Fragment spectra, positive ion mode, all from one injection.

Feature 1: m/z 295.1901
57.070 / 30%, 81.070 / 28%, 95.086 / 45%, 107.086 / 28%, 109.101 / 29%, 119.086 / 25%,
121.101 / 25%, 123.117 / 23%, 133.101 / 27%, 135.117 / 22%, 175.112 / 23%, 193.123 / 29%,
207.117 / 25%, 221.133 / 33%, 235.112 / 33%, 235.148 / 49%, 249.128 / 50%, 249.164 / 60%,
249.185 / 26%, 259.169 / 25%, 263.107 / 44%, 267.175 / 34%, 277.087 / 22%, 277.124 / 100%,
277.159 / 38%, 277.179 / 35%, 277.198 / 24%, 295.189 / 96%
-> Ion formula C17H27O4+; adduct and structure open. It comes off at 1057 s.

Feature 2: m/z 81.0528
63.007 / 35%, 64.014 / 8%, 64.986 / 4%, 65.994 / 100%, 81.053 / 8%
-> Best ion formula, uncertain: C5H6N+. What was isolated is the M+1 isotope of that ion. It comes off at 1052 s.

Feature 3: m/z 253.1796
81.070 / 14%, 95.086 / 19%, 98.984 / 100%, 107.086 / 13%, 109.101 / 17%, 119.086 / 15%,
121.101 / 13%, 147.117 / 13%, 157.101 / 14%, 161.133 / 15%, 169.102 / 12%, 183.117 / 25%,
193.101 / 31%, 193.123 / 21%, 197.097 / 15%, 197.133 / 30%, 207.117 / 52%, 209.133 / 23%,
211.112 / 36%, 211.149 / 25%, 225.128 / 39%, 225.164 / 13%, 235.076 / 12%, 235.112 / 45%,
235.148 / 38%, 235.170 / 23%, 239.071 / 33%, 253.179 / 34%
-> Best ion formula, uncertain: C15H25O3+. It comes off at 1060 s.

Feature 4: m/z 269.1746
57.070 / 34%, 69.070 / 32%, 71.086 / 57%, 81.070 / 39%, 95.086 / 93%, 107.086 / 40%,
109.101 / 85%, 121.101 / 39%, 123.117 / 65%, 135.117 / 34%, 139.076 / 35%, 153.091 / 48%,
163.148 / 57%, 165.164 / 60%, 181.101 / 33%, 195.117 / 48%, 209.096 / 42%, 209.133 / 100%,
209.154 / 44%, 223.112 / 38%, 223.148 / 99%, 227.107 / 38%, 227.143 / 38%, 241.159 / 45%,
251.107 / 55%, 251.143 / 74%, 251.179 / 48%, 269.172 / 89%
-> Best ion formula, uncertain: C15H25O4+. (p = 0.51). It comes off at 1067 s.
Peaks:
209.154: C13H21O2+ (C2H4O2 lost)
181.101: C14H13+ (CH12O4 lost)
165.164: C12H21+
163.148: C12H19+
153.091: C9H13O2+
139.076: C8H11O2+
135.117: C10H15+
123.117: C9H15+
121.101: C9H13+
109.101: C8H13+
107.086: C8H11+
95.086: C7H11+
81.070: C6H9+
71.086: C5H11+
69.070: C5H9+
57.070: C4H9+

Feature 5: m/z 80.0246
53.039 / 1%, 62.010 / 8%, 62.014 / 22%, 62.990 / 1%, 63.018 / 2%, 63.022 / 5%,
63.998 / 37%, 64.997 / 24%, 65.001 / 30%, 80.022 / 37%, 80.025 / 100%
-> Ion formula C2H7OS+; adduct and structure open. What was isolated is the M+1 isotope of that ion. It comes off at 1051 s.

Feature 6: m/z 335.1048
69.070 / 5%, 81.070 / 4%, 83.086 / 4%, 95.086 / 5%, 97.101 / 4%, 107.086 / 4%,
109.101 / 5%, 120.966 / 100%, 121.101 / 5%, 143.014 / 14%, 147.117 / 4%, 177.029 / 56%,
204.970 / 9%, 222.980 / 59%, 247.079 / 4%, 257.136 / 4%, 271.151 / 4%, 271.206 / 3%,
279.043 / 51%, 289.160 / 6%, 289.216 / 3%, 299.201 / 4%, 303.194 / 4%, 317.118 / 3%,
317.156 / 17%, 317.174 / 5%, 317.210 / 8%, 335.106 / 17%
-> Precursor loses C4H8 to 279.043. Low-mass fragments fit 109.101 C8H13+, 95.086 C7H11+. No formula scored well. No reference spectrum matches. It comes off at 1065 s.

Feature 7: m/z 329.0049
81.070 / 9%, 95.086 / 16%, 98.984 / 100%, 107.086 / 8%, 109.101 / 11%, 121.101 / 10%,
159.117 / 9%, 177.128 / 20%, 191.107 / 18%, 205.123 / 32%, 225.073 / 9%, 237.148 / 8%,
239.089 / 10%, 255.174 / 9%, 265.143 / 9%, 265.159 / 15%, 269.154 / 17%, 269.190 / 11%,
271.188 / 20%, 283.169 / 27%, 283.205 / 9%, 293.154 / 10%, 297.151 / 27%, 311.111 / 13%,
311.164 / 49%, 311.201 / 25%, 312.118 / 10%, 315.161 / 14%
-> Low-mass fragments fit 121.101 C9H13+, 109.101 C8H13+, 107.086 C8H11+, 95.086 C7H11+, 81.070 C6H9+. No formula scored well. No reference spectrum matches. It comes off at 1054 s.

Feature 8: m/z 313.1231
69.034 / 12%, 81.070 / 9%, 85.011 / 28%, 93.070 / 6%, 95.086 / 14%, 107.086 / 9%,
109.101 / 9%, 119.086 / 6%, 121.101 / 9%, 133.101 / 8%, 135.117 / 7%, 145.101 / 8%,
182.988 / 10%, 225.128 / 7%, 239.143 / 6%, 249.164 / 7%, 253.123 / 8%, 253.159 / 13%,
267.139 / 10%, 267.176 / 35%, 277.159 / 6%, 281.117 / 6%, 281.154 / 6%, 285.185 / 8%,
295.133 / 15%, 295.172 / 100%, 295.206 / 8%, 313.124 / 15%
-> Low-mass fragments fit 145.101 C11H13+, 135.117 C10H15+, 133.101 C10H13+, 121.101 C9H13+, 119.086 C9H11+, 109.101 C8H13+, 107.086 C8H11+, 95.086 C7H11+, 93.070 C7H9+, 81.070 C6H9+, 69.034 C4H5O+. No formula scored well. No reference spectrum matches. It comes off at 1066 s.

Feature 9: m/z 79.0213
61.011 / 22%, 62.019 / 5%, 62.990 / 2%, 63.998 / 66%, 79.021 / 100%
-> Dimethyl sulfoxide, C[S+](C)[O-]; C2H6OS, [M+H]+. No standard was run. (p = 0.90). It comes off at 1060 s.
Candidates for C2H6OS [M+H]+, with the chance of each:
Dimethyl sulfoxide, C[S+](C)[O-], p=0.90
something else, p=0.10
Peaks:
79.021: precursor
61.011: C2H5S+ (H2O lost)

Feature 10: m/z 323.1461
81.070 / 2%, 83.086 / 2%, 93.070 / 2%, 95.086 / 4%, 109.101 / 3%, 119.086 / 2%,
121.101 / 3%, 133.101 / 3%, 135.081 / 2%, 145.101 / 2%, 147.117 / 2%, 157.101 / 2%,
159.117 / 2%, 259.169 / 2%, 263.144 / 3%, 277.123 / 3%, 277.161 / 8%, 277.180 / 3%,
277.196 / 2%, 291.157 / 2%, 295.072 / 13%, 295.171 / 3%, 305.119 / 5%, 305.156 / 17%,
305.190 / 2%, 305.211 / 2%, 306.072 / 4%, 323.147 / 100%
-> C15H24NaO6+; most likely C15H24O6 as [M+Na]+. No structure assigned. It comes off at 1055 s.

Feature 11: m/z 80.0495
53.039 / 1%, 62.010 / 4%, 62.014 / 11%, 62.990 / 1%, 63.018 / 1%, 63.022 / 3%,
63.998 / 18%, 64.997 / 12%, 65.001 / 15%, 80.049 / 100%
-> Best ion formula, uncertain: C5H6N+. It comes off at 1066 s.

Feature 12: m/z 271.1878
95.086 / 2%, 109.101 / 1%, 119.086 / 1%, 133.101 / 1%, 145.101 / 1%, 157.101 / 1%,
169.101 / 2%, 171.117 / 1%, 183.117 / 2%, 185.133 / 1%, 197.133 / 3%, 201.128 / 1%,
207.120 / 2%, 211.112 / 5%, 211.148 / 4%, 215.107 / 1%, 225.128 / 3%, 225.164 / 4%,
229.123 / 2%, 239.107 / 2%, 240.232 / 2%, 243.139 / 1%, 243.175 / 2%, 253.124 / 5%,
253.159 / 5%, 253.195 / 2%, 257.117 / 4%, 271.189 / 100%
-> No formula scored well. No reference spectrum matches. It comes off at 1057 s.

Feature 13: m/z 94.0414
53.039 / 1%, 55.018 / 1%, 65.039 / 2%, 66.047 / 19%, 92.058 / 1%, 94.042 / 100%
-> Precursor loses CO to 66.047. Low-mass fragments fit 65.039 C5H5+, 53.039 C4H5+. No formula scored well. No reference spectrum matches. It comes off at 1051 s.

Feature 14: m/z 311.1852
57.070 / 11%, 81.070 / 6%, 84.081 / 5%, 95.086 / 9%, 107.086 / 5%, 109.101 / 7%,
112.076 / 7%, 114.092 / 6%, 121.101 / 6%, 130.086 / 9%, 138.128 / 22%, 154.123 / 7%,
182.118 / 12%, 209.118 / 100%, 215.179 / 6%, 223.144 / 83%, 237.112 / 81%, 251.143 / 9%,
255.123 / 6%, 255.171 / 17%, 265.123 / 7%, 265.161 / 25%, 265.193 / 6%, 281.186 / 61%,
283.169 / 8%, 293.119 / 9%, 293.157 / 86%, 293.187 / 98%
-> Best ion formula, uncertain: C17H27O5+. A better scan would help confirm this. It comes off at 1057 s.

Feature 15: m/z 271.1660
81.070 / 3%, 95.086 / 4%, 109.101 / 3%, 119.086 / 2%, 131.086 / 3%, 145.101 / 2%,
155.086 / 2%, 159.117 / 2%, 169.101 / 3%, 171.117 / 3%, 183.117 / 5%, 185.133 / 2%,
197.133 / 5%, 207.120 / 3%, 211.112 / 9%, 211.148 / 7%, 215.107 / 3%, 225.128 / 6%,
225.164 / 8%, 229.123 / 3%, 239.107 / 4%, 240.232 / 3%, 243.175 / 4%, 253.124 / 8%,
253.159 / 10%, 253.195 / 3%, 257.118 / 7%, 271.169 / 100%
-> Best ion formula, uncertain: C16H24NaO2+. This ion alone may not settle the call. It comes off at 1056 s.

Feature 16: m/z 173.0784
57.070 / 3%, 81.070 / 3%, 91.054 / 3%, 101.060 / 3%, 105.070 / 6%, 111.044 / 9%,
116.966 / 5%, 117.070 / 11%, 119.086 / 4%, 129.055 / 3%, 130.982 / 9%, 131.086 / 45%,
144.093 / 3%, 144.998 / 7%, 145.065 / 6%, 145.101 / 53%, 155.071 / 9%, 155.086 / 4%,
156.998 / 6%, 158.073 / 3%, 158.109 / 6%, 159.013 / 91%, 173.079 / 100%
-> Best ion formula, uncertain: C6H14NaO4+. This ion alone may not settle the call. It comes off at 1060 s.

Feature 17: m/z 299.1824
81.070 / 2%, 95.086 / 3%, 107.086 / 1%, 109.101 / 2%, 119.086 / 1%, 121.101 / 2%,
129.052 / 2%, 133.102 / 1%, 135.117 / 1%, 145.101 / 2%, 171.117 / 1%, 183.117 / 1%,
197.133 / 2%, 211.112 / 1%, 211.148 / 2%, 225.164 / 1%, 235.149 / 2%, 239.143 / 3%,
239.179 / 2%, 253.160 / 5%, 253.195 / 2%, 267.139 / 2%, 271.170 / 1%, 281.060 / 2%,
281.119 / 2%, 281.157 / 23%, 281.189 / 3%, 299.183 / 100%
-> Low-mass fragments fit 171.117 C13H15+, 145.101 C11H13+, 135.117 C10H15+, 133.102 C10H13+, 121.101 C9H13+, 119.086 C9H11+, 109.101 C8H13+, 107.086 C8H11+, 95.086 C7H11+, 81.070 C6H9+. No formula scored well. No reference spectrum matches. It comes off at 1059 s.

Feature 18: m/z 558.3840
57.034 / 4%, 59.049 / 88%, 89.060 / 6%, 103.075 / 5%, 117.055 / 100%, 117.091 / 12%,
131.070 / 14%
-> C26H56NO11+; most likely C26H52O11 as [M+NH4]+. No structure assigned. (p = 0.86). It comes off at 1053 s.
Candidates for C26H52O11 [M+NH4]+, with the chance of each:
CC(O)COC(C)COC(C)COC(C)COC(C)COC(C)COC(C)COC(C)COCC(=O)O (in silico), p=0.11
CC(CO)OCC(C)OCC(C)OCC(C)OCC(C)OCC(C)OCC(C)OCC(C)OCC(=O)O (in silico), p=0.03
something else, p=0.86
Peaks:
131.070: C6H11O3+
117.091: C6H13O2+
117.055: C5H9O3+
103.075: C5H11O2+
89.060: C4H9O2+
59.049: C3H7O+

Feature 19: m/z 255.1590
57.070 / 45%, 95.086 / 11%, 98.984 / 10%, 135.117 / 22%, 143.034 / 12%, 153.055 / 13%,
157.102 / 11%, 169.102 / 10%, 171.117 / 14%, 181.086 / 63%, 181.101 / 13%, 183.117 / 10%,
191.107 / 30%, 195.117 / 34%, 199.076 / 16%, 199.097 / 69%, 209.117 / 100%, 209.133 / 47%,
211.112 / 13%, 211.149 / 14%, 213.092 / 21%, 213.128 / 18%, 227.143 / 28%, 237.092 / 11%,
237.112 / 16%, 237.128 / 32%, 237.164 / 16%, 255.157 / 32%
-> Best ion formula, uncertain: C14H23O4+. (p = 0.56). It comes off at 1058 s.
Peaks:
255.157: precursor
209.117: C12H17O3+ (C2H6O lost)
199.097: C10H15O4+ (C4H8 lost)
191.107: C12H15O2+ (C2H8O2 lost)
183.117: C14H15+ (H8O4 lost)
181.086: C10H13O3+ (C4H10O lost)
171.117: C13H15+ (CH8O4 lost)
169.102: C13H13+ (CH10O4 lost)
157.102: C12H13+ (C2H10O4 lost)
153.055: C8H9O3+
143.034: C6H7O4+
135.117: C10H15+
95.086: C7H11+
57.070: C4H9+

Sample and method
Acquired on: Q Exactive HF
Material: river surface water
Setting: river, Luxembourg monitoring
Method: LC-HRMS Q Exactive HF, positive mode
Extract: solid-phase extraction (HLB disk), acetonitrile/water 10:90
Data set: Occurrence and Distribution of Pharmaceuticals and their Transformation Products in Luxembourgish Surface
